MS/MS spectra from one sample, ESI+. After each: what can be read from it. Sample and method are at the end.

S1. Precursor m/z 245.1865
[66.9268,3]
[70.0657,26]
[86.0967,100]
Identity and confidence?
Peaks explained: 86.0967 C5H12N+, 70.0657 C4H8N+. Likely formula C12H24N2O3 ([M+H]+, ion C12H25N2O3+). (p = 0.81). Elutes at 2.4 min.
Ranked candidates for C12H24N2O3 [M+H]+: 0.07 CCN(CC)CCC(=O)NC(C(=O)O)C(C)C (in silico); 0.07 Leucylleucine, CC(C)CC(N)C(=O)NC(CC(C)C)C(=O)O; 0.05 H-Leu-Ile-OH, CCC(C)C(NC(=O)C(N)CC(C)C)C(=O)O; 0.03 H-Ile-Leu-OH, CCC(C)C(N)C(=O)NC(CC(C)C)C(=O)O; 0.78 not listed

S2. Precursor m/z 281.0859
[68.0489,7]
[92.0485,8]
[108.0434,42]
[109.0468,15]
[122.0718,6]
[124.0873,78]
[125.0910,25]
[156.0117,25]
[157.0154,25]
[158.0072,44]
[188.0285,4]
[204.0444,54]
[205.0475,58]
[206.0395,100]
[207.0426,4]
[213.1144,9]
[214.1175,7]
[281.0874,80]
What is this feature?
Fragments with one fitting formula: 124.0873 C6H10N3+, 68.0489 C4H6N+. Elutes at 2.4 min.

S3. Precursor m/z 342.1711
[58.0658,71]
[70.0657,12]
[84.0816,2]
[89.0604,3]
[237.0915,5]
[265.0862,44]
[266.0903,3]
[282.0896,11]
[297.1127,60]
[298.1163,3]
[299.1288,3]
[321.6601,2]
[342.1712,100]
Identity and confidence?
Neutral losses: C2H7N to 297.1127. Main product ions: 297.1127 C18H17O4+, 58.0658 C3H8N+. Composition C20H24NO4+; not identified further. (p = 1.00). Elutes at 2.6 min.
Ranked candidates for C20H23NO4 [M+H]+: 0.30 Magnoflorine, COc1cc2c3c(c1[O-])-c1c(ccc(OC)c1O)CC3[N+](C)(C)CC2; 0.70 not listed

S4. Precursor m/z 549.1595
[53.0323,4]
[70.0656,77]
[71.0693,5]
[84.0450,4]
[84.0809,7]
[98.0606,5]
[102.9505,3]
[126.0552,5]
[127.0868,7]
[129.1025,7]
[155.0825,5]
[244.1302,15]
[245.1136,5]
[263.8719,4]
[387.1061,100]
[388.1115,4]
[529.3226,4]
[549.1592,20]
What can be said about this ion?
Neutral losses: C6H10O5 to 387.1061. Fragments with one fitting formula: 129.1025 C6H13N2O+, 84.0809 C5H10N+, 70.0656 C4H8N+. Often a marker: 70.0656 (proline immonium); isomers are possible. Elutes at 2.2 min.

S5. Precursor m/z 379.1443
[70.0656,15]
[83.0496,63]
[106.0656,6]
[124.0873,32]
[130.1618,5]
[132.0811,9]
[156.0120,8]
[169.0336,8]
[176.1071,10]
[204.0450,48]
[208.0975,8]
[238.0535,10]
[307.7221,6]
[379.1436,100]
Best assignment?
Ranked ion formulas (unconfirmed): C17H23N4O4S+ (84% of fragment height). If right, neutral C17H22N4O4S, [M+H]+. Assuming C17H23N4O4S+: assigned ions: 176.1071 C11H14NO+, 124.0873 C6H10N3+, 83.0496 C5H7O+, 70.0656 C4H8N+. Elutes at 3.0 min.

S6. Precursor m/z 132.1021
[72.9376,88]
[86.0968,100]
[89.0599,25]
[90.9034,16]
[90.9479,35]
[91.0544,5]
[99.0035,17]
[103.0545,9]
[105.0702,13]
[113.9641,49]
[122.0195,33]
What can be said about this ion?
Neutral losses: CH2O2 to 86.0968. Peaks explained: 89.0599 C4H9O2+, 86.0968 C5H12N+. Likely formula C6H13NO2 ([M+H]+, ion C6H14NO2+). Much of the strong signal is not assigned to this ion. Elutes at 2.4 min.

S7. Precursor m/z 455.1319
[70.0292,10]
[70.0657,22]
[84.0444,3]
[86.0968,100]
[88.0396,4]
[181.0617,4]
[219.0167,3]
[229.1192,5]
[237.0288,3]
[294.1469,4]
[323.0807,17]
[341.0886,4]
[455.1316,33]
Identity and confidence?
Fragments with one fitting formula: 86.0968 C5H12N+, 70.0657 C4H8N+, 70.0292 C3H4NO+. Often a marker: 86.0968 (leucine or isoleucine immonium), 70.0657 (proline immonium); isomers are possible. Elutes at 2.7 min.

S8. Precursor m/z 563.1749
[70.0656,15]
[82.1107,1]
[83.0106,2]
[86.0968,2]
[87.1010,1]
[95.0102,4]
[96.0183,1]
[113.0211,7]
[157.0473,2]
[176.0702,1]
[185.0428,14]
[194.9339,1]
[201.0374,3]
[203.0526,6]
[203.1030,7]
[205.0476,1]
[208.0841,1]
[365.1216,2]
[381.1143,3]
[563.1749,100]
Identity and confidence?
Fragments with one fitting formula: 86.0968 C5H12N+, 70.0656 C4H8N+. Often a marker: 70.0656 (proline immonium); isomers are possible. Elutes at 3.0 min.

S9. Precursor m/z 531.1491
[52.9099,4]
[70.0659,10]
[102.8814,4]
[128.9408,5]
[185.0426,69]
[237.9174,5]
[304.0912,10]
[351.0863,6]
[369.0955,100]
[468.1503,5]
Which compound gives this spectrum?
Neutral losses: C6H10O5 to 369.0955. Fragment formulas: 369.0955 C18H18NaO7+, 185.0426 C6H10NaO5+. Ion formula probably C24H28NaO12+. (p = 0.78). Elutes at 3.0 min.
Ranked candidates for C24H28O12 [M+Na]+: 0.14 COc1c(O)cc(C2CC(=O)c3c(O)c(C)c(OC4OC(CO)C(O)C(O)C4O)c(C)c3O2)cc1O; 0.86 not listed

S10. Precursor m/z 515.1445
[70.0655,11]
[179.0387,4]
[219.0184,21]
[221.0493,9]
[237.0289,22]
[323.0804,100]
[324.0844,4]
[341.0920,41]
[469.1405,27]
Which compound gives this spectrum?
Neutral losses: CH2O2 to 469.1405. Fragments with one fitting formula: 70.0655 C4H8N+. Ranked ion formulas (unconfirmed): C20H27N4O10S+ (90% of fragment height). Elutes at 2.8 min.

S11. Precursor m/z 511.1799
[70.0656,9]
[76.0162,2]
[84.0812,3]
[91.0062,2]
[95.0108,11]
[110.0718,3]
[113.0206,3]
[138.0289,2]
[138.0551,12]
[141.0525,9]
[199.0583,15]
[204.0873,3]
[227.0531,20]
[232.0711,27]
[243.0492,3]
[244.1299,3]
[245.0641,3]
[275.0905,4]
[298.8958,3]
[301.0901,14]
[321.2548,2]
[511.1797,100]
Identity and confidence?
Fragments with one fitting formula: 84.0812 C5H10N+, 70.0656 C4H8N+. Often a marker: 70.0656 (proline immonium); isomers are possible. Elutes at 3.0 min.

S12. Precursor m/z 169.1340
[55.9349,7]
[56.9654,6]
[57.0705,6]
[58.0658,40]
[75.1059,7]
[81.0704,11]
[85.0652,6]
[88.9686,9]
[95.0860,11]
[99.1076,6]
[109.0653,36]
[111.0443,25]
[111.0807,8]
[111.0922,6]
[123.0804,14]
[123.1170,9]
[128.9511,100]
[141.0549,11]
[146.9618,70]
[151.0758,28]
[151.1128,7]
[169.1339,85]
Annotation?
Ion formula probably C9H17N2O+. May be an in-source fragment. Much of the strong signal is not assigned to this ion. Elutes at 2.7 min.

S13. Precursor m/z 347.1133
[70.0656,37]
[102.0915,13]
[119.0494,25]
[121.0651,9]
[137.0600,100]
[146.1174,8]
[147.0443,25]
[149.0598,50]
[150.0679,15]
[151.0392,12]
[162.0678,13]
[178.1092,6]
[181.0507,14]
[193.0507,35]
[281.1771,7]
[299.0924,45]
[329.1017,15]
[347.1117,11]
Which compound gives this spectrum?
Fragments with one fitting formula: 121.0651 C8H9O+, 102.0915 C5H12NO+, 70.0656 C4H8N+. Often a marker: 70.0656 (proline immonium); isomers are possible. Elutes at 2.2 min.

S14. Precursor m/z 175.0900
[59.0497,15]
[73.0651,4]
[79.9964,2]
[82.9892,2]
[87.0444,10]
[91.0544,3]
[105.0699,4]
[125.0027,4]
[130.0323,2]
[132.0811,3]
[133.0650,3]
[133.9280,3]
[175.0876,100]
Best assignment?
Neutral losses: C2H7N to 130.0323. Fragments with one fitting formula: 73.0651 C4H9O+, 59.0497 C3H7O+. Elutes at 3.1 min.

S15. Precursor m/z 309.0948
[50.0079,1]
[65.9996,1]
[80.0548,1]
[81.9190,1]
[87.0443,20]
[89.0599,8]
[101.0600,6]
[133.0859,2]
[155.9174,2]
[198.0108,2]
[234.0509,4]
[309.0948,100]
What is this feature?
Assigned ions: 133.0859 C6H13O3+, 101.0600 C5H9O2+, 89.0599 C4H9O2+, 87.0443 C4H7O2+. Ion formula probably C13H18NaO7+. (p = 0.51). Elutes at 3.2 min.

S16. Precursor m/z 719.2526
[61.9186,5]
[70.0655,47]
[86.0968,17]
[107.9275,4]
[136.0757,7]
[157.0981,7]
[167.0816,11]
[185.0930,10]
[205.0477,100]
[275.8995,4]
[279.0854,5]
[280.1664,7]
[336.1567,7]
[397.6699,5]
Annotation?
Fragments with one fitting formula: 86.0968 C5H12N+, 70.0655 C4H8N+. Often a marker: 86.0968 (leucine or isoleucine immonium), 70.0655 (proline immonium); isomers are possible. Elutes at 2.8 min.

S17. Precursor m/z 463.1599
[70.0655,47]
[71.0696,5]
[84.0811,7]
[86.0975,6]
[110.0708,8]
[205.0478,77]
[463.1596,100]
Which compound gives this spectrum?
Fragments with one fitting formula: 110.0708 C5H8N3+, 84.0811 C5H10N+, 70.0655 C4H8N+. Often a marker: 70.0655 (proline immonium); isomers are possible. Ranked ion formulas (unconfirmed): C17H28N4O9P+ (81% of fragment height). Elutes at 2.4 min.

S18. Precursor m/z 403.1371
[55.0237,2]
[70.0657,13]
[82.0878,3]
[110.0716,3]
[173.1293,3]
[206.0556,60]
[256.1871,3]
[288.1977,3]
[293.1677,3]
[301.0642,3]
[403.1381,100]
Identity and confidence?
Fragments with one fitting formula: 110.0716 C5H8N3+, 70.0657 C4H8N+. Often a marker: 70.0657 (proline immonium); isomers are possible. Elutes at 2.9 min.

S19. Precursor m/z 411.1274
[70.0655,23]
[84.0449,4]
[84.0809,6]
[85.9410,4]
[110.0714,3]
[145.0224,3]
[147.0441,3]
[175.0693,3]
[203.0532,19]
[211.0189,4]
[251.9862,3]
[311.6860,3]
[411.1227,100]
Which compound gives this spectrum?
Fragments with one fitting formula: 84.0809 C5H10N+, 84.0449 C4H6NO+, 70.0655 C4H8N+. Often a marker: 84.0809 (lysine or pipecolate immonium), 84.0449 (glutamate or glutamine fragment), 70.0655 (proline immonium); isomers are possible. Elutes at 2.3 min.

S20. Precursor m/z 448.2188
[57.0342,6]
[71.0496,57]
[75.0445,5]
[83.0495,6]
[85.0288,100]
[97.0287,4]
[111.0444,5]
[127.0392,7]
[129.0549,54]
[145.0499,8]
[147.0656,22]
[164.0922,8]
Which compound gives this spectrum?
Fragment formulas: 85.0288 C4H5O2+, 71.0496 C4H7O+. Tentatively CC1OC(OC2C(O)C(CO)OC(OCCc3ccccc3)C2O)C(O)C(O)C1O or a related isomer (C20H30O10, [M+NH4]+). (p = 0.52). Elutes at 2.8 min.
Ranked candidates for C20H30O10 [M+NH4]+: 0.30 2-Phenylethyl D-rutinoside, CC1OC(OCC2OC(OCCc3ccccc3)C(O)C(O)C2O)C(O)C(O)C1O; 0.05 CC1OC(OC2C(O)C(CO)OC(OCCc3ccccc3)C2O)C(O)C(O)C1O; 0.04 CC1OC(OC2C(OCCc3ccccc3)OC(CO)C(O)C2O)C(O)C(O)C1O; 0.61 not listed

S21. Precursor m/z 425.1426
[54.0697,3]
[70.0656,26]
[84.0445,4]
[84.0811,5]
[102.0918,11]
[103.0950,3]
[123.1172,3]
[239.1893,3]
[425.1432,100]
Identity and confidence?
Fragments with one fitting formula: 102.0918 C5H12NO+, 84.0811 C5H10N+, 70.0656 C4H8N+. Often a marker: 84.0811 (lysine or pipecolate immonium), 70.0656 (proline immonium); isomers are possible. Ranked ion formulas (unconfirmed): C15H25N2O12+ (83% of fragment height). Elutes at 2.3 min.

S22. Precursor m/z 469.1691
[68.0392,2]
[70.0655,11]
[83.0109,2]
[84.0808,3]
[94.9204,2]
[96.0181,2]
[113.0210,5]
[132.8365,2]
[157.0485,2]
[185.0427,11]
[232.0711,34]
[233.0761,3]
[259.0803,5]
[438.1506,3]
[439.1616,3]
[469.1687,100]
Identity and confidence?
Fragments with one fitting formula: 84.0808 C5H10N+, 70.0655 C4H8N+. Often a marker: 70.0655 (proline immonium); isomers are possible. Elutes at 2.5 min.

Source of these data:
Sample origin: Homo sapiens
Instrument: Q Exactive
This injection: time: 16:00 h; extract: 80% methanol; material: saliva
Data set: SEED - Saliva Dataset
